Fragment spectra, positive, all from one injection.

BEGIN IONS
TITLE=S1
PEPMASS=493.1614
493.1603 999 C29H26NaO6+ (precursor)
265.0796 343 C15H14NaO3+
251.0665 48
407.0630 47
438.5134 45
446.1501 41
459.7863 40
309.8742 37
427.4163 37
229.0872 35
121.0985 33
248.9469 33
388.0676 33
389.1638 33
425.3959 33
137.0117 32
376.1788 32
459.4762 32
475.0286 32
329.8572 31
452.9519 31
314.1930 29
END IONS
Ion C29H26NaO6+, likely [M+Na]+ of C29H26O6; structure open. A better scan would help confirm this. Retention time: 6.9 min.

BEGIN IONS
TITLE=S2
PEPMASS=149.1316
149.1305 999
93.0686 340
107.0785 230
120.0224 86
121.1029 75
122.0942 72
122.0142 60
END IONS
The ion is C11H17+. A better scan would help confirm this. Retention time: 7.0 min.

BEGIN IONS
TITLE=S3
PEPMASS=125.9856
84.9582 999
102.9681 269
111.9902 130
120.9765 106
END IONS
Probably not a sample metabolite as such: calcium adduct ion, CaC3H4NO2+. Retention time: 7.0 min.

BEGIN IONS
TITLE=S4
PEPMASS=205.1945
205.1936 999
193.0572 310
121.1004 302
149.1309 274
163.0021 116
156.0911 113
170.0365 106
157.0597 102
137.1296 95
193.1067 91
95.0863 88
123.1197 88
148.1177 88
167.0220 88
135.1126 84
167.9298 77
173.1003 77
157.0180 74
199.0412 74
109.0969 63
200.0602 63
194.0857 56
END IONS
The ion is C15H25+. Retention time: 7.1 min.

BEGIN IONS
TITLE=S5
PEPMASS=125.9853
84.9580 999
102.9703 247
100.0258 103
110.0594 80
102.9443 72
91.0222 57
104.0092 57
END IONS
Probably not a sample metabolite as such: calcium adduct ion, CaC3H4NO2+. A better scan would help confirm this. Retention time: 7.1 min.

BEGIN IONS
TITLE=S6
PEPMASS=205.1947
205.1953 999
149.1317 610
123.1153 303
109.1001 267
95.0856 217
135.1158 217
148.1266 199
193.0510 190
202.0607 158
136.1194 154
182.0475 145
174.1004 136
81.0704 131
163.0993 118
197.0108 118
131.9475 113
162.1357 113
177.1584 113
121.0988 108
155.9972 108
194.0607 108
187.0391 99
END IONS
The ion is C15H25+. Retention time: 7.1 min.

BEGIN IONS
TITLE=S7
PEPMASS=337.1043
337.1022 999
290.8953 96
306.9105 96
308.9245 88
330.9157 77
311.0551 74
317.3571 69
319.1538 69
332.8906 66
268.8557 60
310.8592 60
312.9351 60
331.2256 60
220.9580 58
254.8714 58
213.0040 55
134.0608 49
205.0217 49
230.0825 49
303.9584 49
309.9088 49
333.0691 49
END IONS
Ion formula probably C18H18NaO5+. Another ion of the same compound would help confirm this. Retention time: 7.1 min.

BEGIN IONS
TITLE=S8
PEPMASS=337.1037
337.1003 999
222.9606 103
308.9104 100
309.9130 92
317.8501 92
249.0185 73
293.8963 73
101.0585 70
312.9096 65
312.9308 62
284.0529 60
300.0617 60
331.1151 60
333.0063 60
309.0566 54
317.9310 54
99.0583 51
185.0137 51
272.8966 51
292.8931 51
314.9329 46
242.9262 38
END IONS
Ion formula probably C18H18NaO5+. Another ion of the same compound would help confirm this. Retention time: 7.1 min.

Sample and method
Sample origin: Citrus sinensis
MS platform: maXis 4G
Preparation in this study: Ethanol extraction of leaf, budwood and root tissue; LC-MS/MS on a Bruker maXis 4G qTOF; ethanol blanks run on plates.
Disease rating: 2.5
Genotype: rootstock Sour Orange
Health: Survivor
Material: Leaf
Strain: Parson Brown scion
Extract: ethanol
Setting: orchard grove
Dataset: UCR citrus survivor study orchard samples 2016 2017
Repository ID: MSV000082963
